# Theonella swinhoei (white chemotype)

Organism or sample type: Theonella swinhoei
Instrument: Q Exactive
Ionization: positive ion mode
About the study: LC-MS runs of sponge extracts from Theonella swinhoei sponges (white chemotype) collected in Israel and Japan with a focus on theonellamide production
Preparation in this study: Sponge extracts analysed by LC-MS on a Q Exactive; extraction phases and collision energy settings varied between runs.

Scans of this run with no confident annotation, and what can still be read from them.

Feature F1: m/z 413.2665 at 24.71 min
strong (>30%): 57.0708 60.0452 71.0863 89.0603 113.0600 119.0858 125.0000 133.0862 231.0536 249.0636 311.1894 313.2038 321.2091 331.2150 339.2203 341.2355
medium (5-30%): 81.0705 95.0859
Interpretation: By mass alone: 133.0862 C6H13O3+, 119.0858 C9H11+, 113.0600 C6H9O2+, 95.0859 C7H11+, 89.0603 C4H9O2+, 81.0705 C6H9+, 71.0863 C5H11+, 60.0452 C2H6NO+. Often a marker: 133.0862 (polyethylene glycol unit), 89.0603 (polyethylene glycol unit); isomers are possible.

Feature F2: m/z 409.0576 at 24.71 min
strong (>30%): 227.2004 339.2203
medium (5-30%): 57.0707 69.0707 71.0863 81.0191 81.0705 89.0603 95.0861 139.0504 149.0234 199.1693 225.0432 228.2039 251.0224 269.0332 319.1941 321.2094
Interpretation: By mass alone: 139.0504 C6H7N2O2+, 95.0861 C7H11+, 89.0603 C4H9O2+, 81.0705 C6H9+, 71.0863 C5H11+, 69.0707 C5H9+, 57.0707 C4H9+.

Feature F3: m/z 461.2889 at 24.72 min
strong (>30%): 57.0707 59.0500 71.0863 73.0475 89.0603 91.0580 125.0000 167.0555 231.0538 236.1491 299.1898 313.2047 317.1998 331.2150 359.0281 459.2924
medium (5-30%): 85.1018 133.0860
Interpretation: By mass alone: 89.0603 C4H9O2+, 85.1018 C6H13+, 71.0863 C5H11+, 59.0500 C3H7O+, 57.0707 C4H9+. Often a marker: 89.0603 (polyethylene glycol unit); isomers are possible.

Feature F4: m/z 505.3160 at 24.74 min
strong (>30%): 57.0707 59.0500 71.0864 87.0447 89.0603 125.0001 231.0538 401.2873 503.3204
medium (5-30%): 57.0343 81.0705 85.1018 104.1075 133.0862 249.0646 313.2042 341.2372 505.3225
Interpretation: By mass alone: 133.0862 C6H13O3+, 104.1075 C5H14NO+, 89.0603 C4H9O2+, 87.0447 C4H7O2+, 85.1018 C6H13+, 81.0705 C6H9+, 71.0864 C5H11+, 59.0500 C3H7O+, 57.0707 C4H9+, 57.0343 C3H5O+. Often a marker: 133.0862 (polyethylene glycol unit), 104.1075 (choline), 89.0603 (polyethylene glycol unit); isomers are possible.

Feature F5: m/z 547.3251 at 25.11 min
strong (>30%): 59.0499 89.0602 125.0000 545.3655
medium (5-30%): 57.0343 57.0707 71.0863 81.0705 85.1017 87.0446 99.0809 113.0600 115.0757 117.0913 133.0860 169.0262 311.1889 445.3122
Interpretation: By mass alone: 117.0913 C6H13O2+, 115.0757 C6H11O2+, 113.0600 C6H9O2+, 99.0809 C6H11O+, 89.0602 C4H9O2+, 87.0446 C4H7O2+, 85.1017 C6H13+, 81.0705 C6H9+, 71.0863 C5H11+, 59.0499 C3H7O+, 57.0707 C4H9+, 57.0343 C3H5O+. Often a marker: 89.0602 (polyethylene glycol unit); isomers are possible.

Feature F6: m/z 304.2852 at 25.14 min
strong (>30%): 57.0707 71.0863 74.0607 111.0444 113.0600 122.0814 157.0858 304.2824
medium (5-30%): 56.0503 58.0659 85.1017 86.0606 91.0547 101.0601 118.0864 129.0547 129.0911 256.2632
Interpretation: By mass alone: 122.0814 C4H12NO3+, 118.0864 C5H12NO2+, 101.0601 C5H9O2+, 91.0547 C7H7+, 86.0606 C4H8NO+, 85.1017 C6H13+, 74.0607 C3H8NO+, 71.0863 C5H11+, 58.0659 C3H8N+, 57.0707 C4H9+, 56.0503 C3H6N+.

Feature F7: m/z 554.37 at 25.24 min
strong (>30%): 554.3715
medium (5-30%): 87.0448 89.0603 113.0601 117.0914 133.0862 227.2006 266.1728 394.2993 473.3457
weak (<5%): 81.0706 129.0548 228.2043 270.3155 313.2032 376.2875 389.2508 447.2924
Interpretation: By mass alone: 133.0862 C6H13O3+, 129.0548 C6H9O3+, 117.0914 C6H13O2+, 113.0601 C6H9O2+, 89.0603 C4H9O2+, 87.0448 C4H7O2+, 81.0706 C6H9+. Often a marker: 133.0862 (polyethylene glycol unit), 89.0603 (polyethylene glycol unit); isomers are possible.

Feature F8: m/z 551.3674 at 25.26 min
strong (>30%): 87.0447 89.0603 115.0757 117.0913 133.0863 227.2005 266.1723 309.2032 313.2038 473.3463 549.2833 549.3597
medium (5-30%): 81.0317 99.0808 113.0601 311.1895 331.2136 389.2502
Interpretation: By mass alone: 133.0863 C6H13O3+, 117.0913 C6H13O2+, 115.0757 C6H11O2+, 113.0601 C6H9O2+, 99.0808 C6H11O+, 89.0603 C4H9O2+, 87.0447 C4H7O2+. Often a marker: 133.0863 (polyethylene glycol unit), 89.0603 (polyethylene glycol unit); isomers are possible.

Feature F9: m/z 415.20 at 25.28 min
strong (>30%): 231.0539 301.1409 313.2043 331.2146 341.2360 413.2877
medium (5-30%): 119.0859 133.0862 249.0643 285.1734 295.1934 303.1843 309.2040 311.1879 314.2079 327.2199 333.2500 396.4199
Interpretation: Probably not a sample metabolite as such: calcium adduct ion, CaC17H33N3O6+.

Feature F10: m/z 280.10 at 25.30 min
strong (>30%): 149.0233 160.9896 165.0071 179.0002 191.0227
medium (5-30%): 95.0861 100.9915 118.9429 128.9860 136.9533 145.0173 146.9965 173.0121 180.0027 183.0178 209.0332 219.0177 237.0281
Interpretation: By mass alone: 95.0861 C7H11+.

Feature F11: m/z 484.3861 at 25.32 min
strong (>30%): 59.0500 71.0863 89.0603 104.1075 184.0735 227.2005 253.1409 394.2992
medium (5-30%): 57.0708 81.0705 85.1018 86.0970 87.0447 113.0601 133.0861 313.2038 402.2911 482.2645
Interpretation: By mass alone: 133.0861 C6H13O3+, 113.0601 C6H9O2+, 104.1075 C5H14NO+, 89.0603 C4H9O2+, 87.0447 C4H7O2+, 86.0970 C5H12N+, 85.1018 C6H13+, 81.0705 C6H9+, 71.0863 C5H11+, 59.0500 C3H7O+. Often a marker: 133.0861 (polyethylene glycol unit), 104.1075 (choline), 89.0603 (polyethylene glycol unit); isomers are possible.

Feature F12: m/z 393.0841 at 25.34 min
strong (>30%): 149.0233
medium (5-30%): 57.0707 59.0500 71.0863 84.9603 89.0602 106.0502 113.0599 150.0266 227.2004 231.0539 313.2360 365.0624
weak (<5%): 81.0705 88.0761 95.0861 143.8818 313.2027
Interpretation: By mass alone: 113.0599 C6H9O2+, 106.0502 C3H8NO3+, 89.0602 C4H9O2+, 71.0863 C5H11+, 59.0500 C3H7O+, 57.0707 C4H9+.

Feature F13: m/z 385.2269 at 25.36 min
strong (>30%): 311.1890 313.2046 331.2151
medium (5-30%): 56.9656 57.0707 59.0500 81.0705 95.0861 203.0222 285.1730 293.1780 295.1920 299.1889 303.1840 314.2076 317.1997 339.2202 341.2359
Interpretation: By mass alone: 95.0861 C7H11+, 81.0705 C6H9+, 59.0500 C3H7O+.

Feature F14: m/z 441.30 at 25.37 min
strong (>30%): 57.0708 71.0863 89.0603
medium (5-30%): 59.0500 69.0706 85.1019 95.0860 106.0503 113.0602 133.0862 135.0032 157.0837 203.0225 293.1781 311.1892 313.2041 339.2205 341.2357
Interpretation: By mass alone: 133.0862 C6H13O3+, 113.0602 C6H9O2+, 106.0503 C3H8NO3+, 95.0860 C7H11+, 89.0603 C4H9O2+, 85.1019 C6H13+, 71.0863 C5H11+, 69.0706 C5H9+. Often a marker: 133.0862 (polyethylene glycol unit), 89.0603 (polyethylene glycol unit); isomers are possible.

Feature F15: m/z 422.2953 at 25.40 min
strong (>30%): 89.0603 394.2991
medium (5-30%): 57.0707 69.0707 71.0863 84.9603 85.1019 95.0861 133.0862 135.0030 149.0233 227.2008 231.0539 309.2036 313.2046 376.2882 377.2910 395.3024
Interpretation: By mass alone: 133.0862 C6H13O3+, 95.0861 C7H11+, 89.0603 C4H9O2+, 85.1019 C6H13+, 71.0863 C5H11+, 69.0707 C5H9+, 57.0707 C4H9+. Often a marker: 89.0603 (polyethylene glycol unit); isomers are possible.

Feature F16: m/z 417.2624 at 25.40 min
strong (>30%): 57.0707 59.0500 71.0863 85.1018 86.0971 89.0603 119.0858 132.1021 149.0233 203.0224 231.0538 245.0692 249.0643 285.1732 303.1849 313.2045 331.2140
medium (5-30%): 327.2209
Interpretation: By mass alone: 132.1021 C6H14NO2+, 119.0858 C9H11+, 89.0603 C4H9O2+, 86.0971 C5H12N+, 85.1018 C6H13+, 71.0863 C5H11+, 59.0500 C3H7O+. Often a marker: 89.0603 (polyethylene glycol unit), 86.0971 (leucine or isoleucine immonium); isomers are possible.

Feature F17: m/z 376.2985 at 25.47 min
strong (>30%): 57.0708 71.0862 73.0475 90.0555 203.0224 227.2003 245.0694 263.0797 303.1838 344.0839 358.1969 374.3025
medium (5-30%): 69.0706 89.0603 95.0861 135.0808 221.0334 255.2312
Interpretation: By mass alone: 135.0808 C9H11O+, 95.0861 C7H11+, 90.0555 C3H8NO2+, 89.0603 C4H9O2+, 71.0862 C5H11+, 69.0706 C5H9+. Often a marker: 89.0603 (polyethylene glycol unit); isomers are possible.

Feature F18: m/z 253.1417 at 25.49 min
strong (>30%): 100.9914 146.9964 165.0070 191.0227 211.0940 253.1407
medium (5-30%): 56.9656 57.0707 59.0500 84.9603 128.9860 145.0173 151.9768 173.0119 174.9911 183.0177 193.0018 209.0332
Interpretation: By mass alone: 59.0500 C3H7O+, 57.0707 C4H9+.

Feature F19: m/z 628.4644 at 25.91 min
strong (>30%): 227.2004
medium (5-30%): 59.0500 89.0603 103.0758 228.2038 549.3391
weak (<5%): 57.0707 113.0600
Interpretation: By mass alone: 103.0758 C5H11O2+, 89.0603 C4H9O2+, 59.0500 C3H7O+. Often a marker: 89.0603 (polyethylene glycol unit); isomers are possible.

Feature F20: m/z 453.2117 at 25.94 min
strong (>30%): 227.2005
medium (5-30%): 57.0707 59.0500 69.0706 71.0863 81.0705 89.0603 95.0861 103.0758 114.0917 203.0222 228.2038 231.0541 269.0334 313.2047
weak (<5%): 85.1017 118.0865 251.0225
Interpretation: By mass alone: 114.0917 C6H12NO+, 103.0758 C5H11O2+, 95.0861 C7H11+, 89.0603 C4H9O2+, 81.0705 C6H9+, 71.0863 C5H11+, 69.0706 C5H9+, 59.0500 C3H7O+, 57.0707 C4H9+.

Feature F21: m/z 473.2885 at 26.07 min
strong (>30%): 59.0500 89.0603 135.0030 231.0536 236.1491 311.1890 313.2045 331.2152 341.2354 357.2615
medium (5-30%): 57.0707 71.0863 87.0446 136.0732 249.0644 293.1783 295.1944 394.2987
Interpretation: By mass alone: 89.0603 C4H9O2+, 87.0446 C4H7O2+, 71.0863 C5H11+, 59.0500 C3H7O+, 57.0707 C4H9+. Often a marker: 89.0603 (polyethylene glycol unit); isomers are possible.

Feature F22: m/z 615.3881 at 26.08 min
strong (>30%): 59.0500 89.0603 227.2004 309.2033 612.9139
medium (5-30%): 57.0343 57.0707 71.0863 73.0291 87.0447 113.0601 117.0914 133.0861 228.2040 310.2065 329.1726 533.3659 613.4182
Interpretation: By mass alone: 133.0861 C6H13O3+, 117.0914 C6H13O2+, 113.0601 C6H9O2+, 89.0603 C4H9O2+, 87.0447 C4H7O2+, 73.0291 C3H5O2+, 71.0863 C5H11+, 59.0500 C3H7O+, 57.0707 C4H9+, 57.0343 C3H5O+. Often a marker: 133.0861 (polyethylene glycol unit), 89.0603 (polyethylene glycol unit); isomers are possible.

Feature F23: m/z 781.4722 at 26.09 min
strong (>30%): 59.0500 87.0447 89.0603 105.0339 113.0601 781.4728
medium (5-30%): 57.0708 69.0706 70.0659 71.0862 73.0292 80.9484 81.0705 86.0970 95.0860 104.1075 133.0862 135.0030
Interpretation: By mass alone: 133.0862 C6H13O3+, 113.0601 C6H9O2+, 104.1075 C5H14NO+, 95.0860 C7H11+, 89.0603 C4H9O2+, 87.0447 C4H7O2+, 86.0970 C5H12N+, 81.0705 C6H9+, 73.0292 C3H5O2+, 71.0862 C5H11+, 70.0659 C4H8N+, 69.0706 C5H9+, 59.0500 C3H7O+. Often a marker: 133.0862 (polyethylene glycol unit), 104.1075 (choline), 89.0603 (polyethylene glycol unit); isomers are possible.

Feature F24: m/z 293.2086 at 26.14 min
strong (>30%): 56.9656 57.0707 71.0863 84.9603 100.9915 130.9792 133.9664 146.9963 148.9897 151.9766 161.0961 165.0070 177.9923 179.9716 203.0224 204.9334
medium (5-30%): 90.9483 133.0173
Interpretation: By mass alone: 71.0863 C5H11+, 57.0707 C4H9+.

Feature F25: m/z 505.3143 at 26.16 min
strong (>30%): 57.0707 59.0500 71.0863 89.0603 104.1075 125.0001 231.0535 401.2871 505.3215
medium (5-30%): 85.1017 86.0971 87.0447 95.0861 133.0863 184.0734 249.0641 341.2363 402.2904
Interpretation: By mass alone: 133.0863 C6H13O3+, 104.1075 C5H14NO+, 95.0861 C7H11+, 89.0603 C4H9O2+, 87.0447 C4H7O2+, 86.0971 C5H12N+, 85.1017 C6H13+, 71.0863 C5H11+, 59.0500 C3H7O+. Often a marker: 133.0863 (polyethylene glycol unit), 104.1075 (choline), 89.0603 (polyethylene glycol unit); isomers are possible.
